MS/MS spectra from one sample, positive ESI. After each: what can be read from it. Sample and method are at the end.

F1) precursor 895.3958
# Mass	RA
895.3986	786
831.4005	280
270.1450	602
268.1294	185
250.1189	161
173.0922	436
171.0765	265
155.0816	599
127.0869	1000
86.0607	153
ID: Tentatively CSCCC(NC(=O)C1CCCN1C(=O)CNC(=O)C1CC(O)CN1C(=O)C1CCCN1C(=O)CNC(=O)C1CC(O)CN1C(=O)C1CCCN1C(=O)CN)C(=O)NCC(=O)O or a related isomer (C38H58N10O13S, [M+H]+). RT 93 s.
Annotated peaks: 86.0607 C4H8NO+ | 127.0869 C6H11N2O+ | 155.0816 C7H11N2O2+ | 171.0765 C7H11N2O3+ | 173.0922 C7H13N2O3+ | 895.3986 C38H59N10O13S+ (precursor)

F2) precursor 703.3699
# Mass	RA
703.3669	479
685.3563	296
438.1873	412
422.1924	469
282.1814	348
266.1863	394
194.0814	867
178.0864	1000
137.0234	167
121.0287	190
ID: Candidate ion formulas, none certain: C40H49F2N4O5+ (score 0.28, explains 100%); C39H51N4O8+ (score 0.10, explains 94%). RT 99 s.

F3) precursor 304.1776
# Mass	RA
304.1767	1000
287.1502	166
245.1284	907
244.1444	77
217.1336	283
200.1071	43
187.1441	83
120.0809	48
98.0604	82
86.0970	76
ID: Tentatively N=C(N)NCCCC1NC(=O)C(Cc2ccccc2)NC1=O or a related isomer (C15H21N5O2, [M+H]+). RT 76 s.
Chance of each structure for C15H21N5O2 [M+H]+: N=C(N)NCCCC1NC(=O)C(Cc2ccccc2)NC1=O, p=0.58 | something else, p=0.42
Annotated peaks: 86.0970 C5H12N+ | 98.0604 C5H8NO+ | 120.0809 C8H10N+ | 187.1441 C9H19N2O2+ | 200.1071 C13H14NO+ | 217.1336 C13H17N2O+ (loss of C2H5N3O) | 244.1444 C14H18N3O+ (loss of CH4N2O) | 245.1284 C14H17N2O2+ (loss of CH5N3) | 287.1502 C15H19N4O2+ (loss of NH3) | 304.1767 C15H22N5O2+ (precursor)

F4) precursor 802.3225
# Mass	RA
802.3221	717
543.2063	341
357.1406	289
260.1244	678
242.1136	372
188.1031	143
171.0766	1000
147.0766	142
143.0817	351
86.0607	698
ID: Small ions: 171.0766 C7H11N2O3+, 147.0766 C5H11N2O3+, 143.0817 C6H11N2O2+, 86.0607 C4H8NO+. RT 51 s.

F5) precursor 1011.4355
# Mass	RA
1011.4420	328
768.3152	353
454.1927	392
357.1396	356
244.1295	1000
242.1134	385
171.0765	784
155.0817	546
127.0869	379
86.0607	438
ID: Small ions: 171.0765 C7H11N2O3+, 155.0817 C7H11N2O2+, 127.0869 C6H11N2O+, 86.0607 C4H8NO+. RT 102 s.

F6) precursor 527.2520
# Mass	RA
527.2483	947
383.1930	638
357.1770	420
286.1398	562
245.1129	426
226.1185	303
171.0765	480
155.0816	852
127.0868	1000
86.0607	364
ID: Small ions: 171.0765 C7H11N2O3+, 127.0868 C6H11N2O+, 86.0607 C4H8NO+. RT 54 s.

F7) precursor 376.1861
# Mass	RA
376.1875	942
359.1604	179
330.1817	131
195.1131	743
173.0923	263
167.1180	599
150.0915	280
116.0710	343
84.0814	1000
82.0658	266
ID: C19H26N3O5+; most likely C19H25N3O5 as [M+H]+. No structure assigned. RT 92 s.
Annotated peaks: 82.0658 C5H8N+ | 84.0814 C5H10N+ | 116.0710 C5H10NO2+ | 150.0915 C9H12NO+ | 167.1180 C9H15N2O+ | 173.0923 C7H13N2O3+ | 195.1131 C10H15N2O2+ | 330.1817 C18H24N3O3+ (loss of CH2O2) | 359.1604 C19H23N2O5+ (loss of NH3) | 376.1875 C19H26N3O5+ (precursor)

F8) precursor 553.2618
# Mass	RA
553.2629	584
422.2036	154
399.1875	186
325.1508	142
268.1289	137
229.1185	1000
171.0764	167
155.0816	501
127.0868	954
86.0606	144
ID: Tentatively NCC(=O)N1CCCC1C(=O)N1CC(O)CC1C(=O)NCC(=O)N1CCCC1C(=O)N1CC(O)CC1C(=O)O or a related isomer (C24H36N6O9, [M+H]+). Class: Carboxylic acids and derivatives. RT 41 s.
Chance of each structure for C24H36N6O9 [M+H]+: NCC(=O)N1CCCC1C(=O)N1CC(O)CC1C(=O)NCC(=O)N1CCCC1C(=O)N1CC(O)CC1C(=O)O, p=0.55 | something else, p=0.45
Annotated peaks: 86.0606 C4H8NO+ | 127.0868 C6H11N2O+ | 155.0816 C7H11N2O2+ | 171.0764 C7H11N2O3+ | 229.1185 C10H17N2O4+ | 268.1289 C12H18N3O4+ | 399.1875 C17H27N4O7+ | 422.2036 C19H28N5O6+ | 553.2629 C24H37N6O9+ (precursor)

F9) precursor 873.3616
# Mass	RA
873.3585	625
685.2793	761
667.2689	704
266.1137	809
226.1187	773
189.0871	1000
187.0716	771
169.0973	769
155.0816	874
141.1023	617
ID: Unknown. RT 53 s.

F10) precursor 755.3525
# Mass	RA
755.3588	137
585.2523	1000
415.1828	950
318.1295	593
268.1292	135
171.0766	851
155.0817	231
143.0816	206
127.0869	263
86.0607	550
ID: Small ions: 171.0766 C7H11N2O3+, 155.0817 C7H11N2O2+, 143.0816 C6H11N2O2+, 127.0869 C6H11N2O+, 86.0607 C4H8NO+. RT 24 s.

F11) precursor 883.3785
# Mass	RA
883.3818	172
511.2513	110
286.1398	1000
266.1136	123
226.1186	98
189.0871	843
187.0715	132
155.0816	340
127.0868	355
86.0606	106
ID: C36H55N10O16+; most likely C36H54N10O16 as [M+H]+. No structure assigned. RT 66 s.
Annotated peaks: 86.0606 C4H8NO+ | 127.0868 C6H11N2O+ | 155.0816 C7H11N2O2+ | 187.0715 C7H11N2O4+ | 189.0871 C7H13N2O4+ | 226.1186 C10H16N3O3+ | 266.1136 C12H16N3O4+ | 286.1398 C12H20N3O5+ | 883.3818 C36H55N10O16+ (precursor)

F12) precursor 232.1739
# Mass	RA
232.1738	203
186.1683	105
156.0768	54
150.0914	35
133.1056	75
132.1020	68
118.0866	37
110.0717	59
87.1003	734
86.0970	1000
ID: C11H23N2O3+; most likely C11H22N2O3 as [M+H]+. No structure assigned. Class: Carboxylic acids and derivatives. The selected precursor is its M+1 isotope peak. RT 64 s.

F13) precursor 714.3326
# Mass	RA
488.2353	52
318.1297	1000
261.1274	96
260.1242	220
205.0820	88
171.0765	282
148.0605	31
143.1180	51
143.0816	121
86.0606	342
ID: Small ions: 171.0765 C7H11N2O3+, 143.1180 C7H15N2O+, 143.0816 C6H11N2O2+, 86.0606 C4H8NO+. RT 78 s.

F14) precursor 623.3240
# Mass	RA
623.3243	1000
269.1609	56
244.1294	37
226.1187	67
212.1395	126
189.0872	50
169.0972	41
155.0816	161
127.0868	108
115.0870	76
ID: Candidate ion formulas, none certain: C37H43N4O5+ (score 0.56, explains 92%). If right, neutral C37H42N4O5, [M+H]+. If C37H43N4O5+: fragment formulas: 269.1609 C12H21N4O3+, 244.1294 C10H18N3O4+, 226.1187 C10H16N3O3+, 212.1395 C10H18N3O2+, 189.0872 C7H13N2O4+, 169.0972 C8H13N2O2+, 155.0816 C7H11N2O2+, 127.0868 C6H11N2O+, 115.0870 C5H11N2O+. RT 67 s.

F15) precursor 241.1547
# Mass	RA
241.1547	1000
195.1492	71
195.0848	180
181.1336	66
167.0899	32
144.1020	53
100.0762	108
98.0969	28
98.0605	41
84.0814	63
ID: C12H21N2O3+; most likely C12H20N2O3 as [M+H]+. No structure assigned. Class: Carboxylic acids and derivatives. RT 113 s.
Annotated peaks: 84.0814 C5H10N+ | 98.0605 C5H8NO+ | 98.0969 C6H12N+ | 100.0762 C5H10NO+ | 144.1020 C7H14NO2+ (loss of C5H7NO) | 181.1336 C10H17N2O+ (loss of C2H4O2) | 195.1492 C11H19N2O+ (loss of CH2O2) | 241.1547 C12H21N2O3+ (precursor)

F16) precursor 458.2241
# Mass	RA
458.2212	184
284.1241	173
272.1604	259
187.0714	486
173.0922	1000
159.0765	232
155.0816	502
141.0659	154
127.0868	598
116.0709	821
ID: Tentative composition C19H32N5O8+. This ion alone may not settle the call. RT 69 s.
Annotated peaks: 116.0709 C5H10NO2+ | 127.0868 C6H11N2O+ | 141.0659 C6H9N2O2+ | 155.0816 C7H11N2O2+ | 159.0765 C6H11N2O3+ | 173.0922 C7H13N2O3+ | 187.0714 C7H11N2O4+ | 272.1604 C12H22N3O4+ | 284.1241 C12H18N3O5+ | 458.2212 C19H32N5O8+ (precursor)

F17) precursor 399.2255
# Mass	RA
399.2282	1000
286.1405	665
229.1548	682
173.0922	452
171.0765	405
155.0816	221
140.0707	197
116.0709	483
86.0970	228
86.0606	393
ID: Small ions: 173.0922 C7H13N2O3+, 171.0765 C7H11N2O3+, 140.0707 C7H10NO2+, 116.0709 C5H10NO2+, 86.0970 C5H12N+, 86.0606 C4H8NO+. Candidate ion formulas, none certain: C18H31N4O6+ (score 0.18, explains 100%). RT 90 s.

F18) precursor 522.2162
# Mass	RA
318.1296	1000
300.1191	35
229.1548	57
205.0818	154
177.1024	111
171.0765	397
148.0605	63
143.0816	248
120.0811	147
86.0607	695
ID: Small ions: 171.0765 C7H11N2O3+, 143.0816 C6H11N2O2+, 120.0811 C8H10N+, 86.0607 C4H8NO+. RT 115 s.

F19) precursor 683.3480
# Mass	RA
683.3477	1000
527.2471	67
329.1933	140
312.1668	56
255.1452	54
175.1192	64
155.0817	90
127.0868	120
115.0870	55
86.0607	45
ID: Small ions: 155.0817 C7H11N2O2+, 127.0868 C6H11N2O+, 115.0870 C5H11N2O+, 86.0607 C4H8NO+. Candidate ion formulas, none certain: C32H51N4O12+ (score 0.09, explains 100%). RT 44 s.

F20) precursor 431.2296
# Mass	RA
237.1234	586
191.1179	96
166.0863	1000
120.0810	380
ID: Tentative composition C22H31N4O5+. RT 102 s.
Annotated peaks: 120.0810 C8H10N+ | 166.0863 C9H12NO2+ | 191.1179 C11H15N2O+ | 237.1234 C12H17N2O3+

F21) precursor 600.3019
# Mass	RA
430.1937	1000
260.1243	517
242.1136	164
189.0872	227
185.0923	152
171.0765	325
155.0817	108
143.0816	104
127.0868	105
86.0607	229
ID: C25H42N7O10+; most likely C25H41N7O10 as [M+H]+. No structure assigned. RT 91 s.
Annotated peaks: 86.0607 C4H8NO+ | 127.0868 C6H11N2O+ | 143.0816 C6H11N2O2+ | 155.0817 C7H11N2O2+ | 171.0765 C7H11N2O3+ | 185.0923 C8H13N2O3+ | 189.0872 C7H13N2O4+ | 242.1136 C10H16N3O4+ | 260.1243 C10H18N3O5+ | 430.1937 C17H28N5O8+

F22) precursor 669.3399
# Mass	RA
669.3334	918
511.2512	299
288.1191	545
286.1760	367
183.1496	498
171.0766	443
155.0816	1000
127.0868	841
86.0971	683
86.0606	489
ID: Small ions: 171.0766 C7H11N2O3+, 127.0868 C6H11N2O+, 86.0971 C5H12N+, 86.0606 C4H8NO+. RT 23 s.

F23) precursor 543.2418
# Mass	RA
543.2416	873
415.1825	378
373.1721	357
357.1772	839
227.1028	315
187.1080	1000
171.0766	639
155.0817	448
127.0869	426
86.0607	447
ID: C22H35N6O10+; most likely C22H34N6O10 as [M+H]+. No structure assigned. This scan alone may not settle the call. RT 42 s.
Chance of each structure for C22H34N6O10 [M+H]+: CC(NC(=O)C1CCCN1C(=O)CNC(=O)C1CC(O)CN1C(=O)C(CCC(=O)O)NC(=O)CN)C(=O)O (in silico), p=0.14 | something else, p=0.86
Annotated peaks: 86.0607 C4H8NO+ | 127.0869 C6H11N2O+ | 155.0817 C7H11N2O2+ | 171.0766 C7H11N2O3+ | 187.1080 C8H15N2O3+ | 227.1028 C10H15N2O4+ | 373.1721 C15H25N4O7+ | 415.1825 C17H27N4O8+ | 543.2416 C22H35N6O10+ (precursor)

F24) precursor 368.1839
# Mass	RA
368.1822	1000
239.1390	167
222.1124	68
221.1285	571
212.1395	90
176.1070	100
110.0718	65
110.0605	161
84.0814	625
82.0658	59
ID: Small ions: 110.0605 C6H8NO+, 84.0814 C5H10N+, 82.0658 C5H8N+. Candidate ion formulas, none certain: C17H26N3O6+ (score 0.37, explains 97%). RT 54 s.

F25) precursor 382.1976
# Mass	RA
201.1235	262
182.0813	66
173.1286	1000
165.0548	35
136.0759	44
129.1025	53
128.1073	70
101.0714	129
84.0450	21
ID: Tentatively Thr-Val-Tyr, CC(C)C(NC(=O)C(N)C(C)O)C(=O)NC(Cc1ccc(O)cc1)C(=O)O or a related isomer (C18H27N3O6, [M+H]+). RT 78 s.
Chance of each structure for C18H27N3O6 [M+H]+: Thr-Val-Tyr, CC(C)C(NC(=O)C(N)C(C)O)C(=O)NC(Cc1ccc(O)cc1)C(=O)O, p=0.40 | something else, p=0.60
Annotated peaks: 101.0714 C4H9N2O+ | 128.1073 C7H14NO+ | 129.1025 C6H13N2O+ | 136.0759 C8H10NO+ | 173.1286 C8H17N2O2+ | 182.0813 C9H12NO3+ | 201.1235 C9H17N2O3+

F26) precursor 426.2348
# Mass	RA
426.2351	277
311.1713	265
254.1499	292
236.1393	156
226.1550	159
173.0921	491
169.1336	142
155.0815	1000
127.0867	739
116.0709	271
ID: Likely CC(C)C(NC(=O)C1CCCN1C(=O)CN)C(=O)NCC(=O)N1CCCC1C(=O)O or a close isomer (C19H31N5O6, [M+H]+). Class: Polypeptides. RT 73 s.
Chance of each structure for C19H31N5O6 [M+H]+: CC(C)C(NC(=O)C1CCCN1C(=O)CN)C(=O)NCC(=O)N1CCCC1C(=O)O, p=0.74 | something else, p=0.26
Annotated peaks: 116.0709 C5H10NO2+ | 127.0867 C6H11N2O+ | 155.0815 C7H11N2O2+ | 169.1336 C9H17N2O+ | 173.0921 C7H13N2O3+ | 226.1550 C11H20N3O2+ | 236.1393 C12H18N3O2+ | 254.1499 C12H20N3O3+ | 311.1713 C14H23N4O4+ | 426.2351 C19H32N5O6+ (precursor)

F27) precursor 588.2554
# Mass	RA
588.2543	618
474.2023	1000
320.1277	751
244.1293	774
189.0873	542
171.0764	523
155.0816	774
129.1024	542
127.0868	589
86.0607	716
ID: Tentative composition C29H38N3O10+. RT 54 s.
Chance of each structure for C29H34N2O10 [M+NH4]+: CON1OC=CC=C(N)C=CCC2CC(=O)OC(CO)C=CC(OC(C)=O)C(C)=CCc3cccc(c3C(=O)O2)O1, p=0.14 | CON1OC=CC=C(N)C=CCC2CC(=O)OC(COC(C)=O)C=CC(O)C(C)=CCc3cccc(c3C(=O)O2)O1, p=0.05 | something else, p=0.81
Annotated peaks: 86.0607 C4H8NO+ | 127.0868 C6H11N2O+ | 129.1024 C6H13N2O+ | 155.0816 C7H11N2O2+ | 171.0764 C7H11N2O3+ | 189.0873 C7H13N2O4+ | 244.1293 C10H18N3O4+ | 320.1277 C20H18NO3+ | 474.2023 C27H28N3O5+ | 588.2543 C29H38N3O10+ (precursor)

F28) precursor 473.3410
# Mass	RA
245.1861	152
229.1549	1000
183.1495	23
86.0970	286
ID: Small ions: 86.0970 C5H12N+. Candidate ion formulas, none certain: C25H49N2O4S+ (score 0.43, explains 100%). RT 114 s.

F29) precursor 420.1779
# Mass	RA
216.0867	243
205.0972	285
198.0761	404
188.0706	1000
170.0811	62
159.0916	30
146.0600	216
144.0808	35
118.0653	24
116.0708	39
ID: Tentative composition C20H26N3O7+. Class: Carboxylic acids and derivatives. RT 95 s.
Annotated peaks: 146.0600 C9H8NO+ | 170.0811 C8H12NO3+ | 188.0706 C11H10NO2+ | 198.0761 C9H12NO4+ | 205.0972 C11H13N2O2+ | 216.0867 C9H14NO5+

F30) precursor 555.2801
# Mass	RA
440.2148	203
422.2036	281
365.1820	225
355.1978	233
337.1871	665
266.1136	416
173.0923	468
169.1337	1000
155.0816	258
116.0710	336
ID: Tentative composition C24H39N6O9+. This ion alone may not settle the call. RT 102 s.
Annotated peaks: 116.0710 C5H10NO2+ | 155.0816 C7H11N2O2+ | 169.1337 C9H17N2O+ | 173.0923 C7H13N2O3+ | 266.1136 C12H16N3O4+ | 422.2036 C19H28N5O6+ | 440.2148 C19H30N5O7+

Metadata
Species: Alteromonas
Mass spectrometer: Q Exactive
Preparation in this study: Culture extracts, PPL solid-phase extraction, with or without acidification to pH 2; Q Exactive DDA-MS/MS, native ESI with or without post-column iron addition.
Run details: medium: iron-free medium; genotype: wild type; extract: PPL SPE, acidified to pH 2
Project: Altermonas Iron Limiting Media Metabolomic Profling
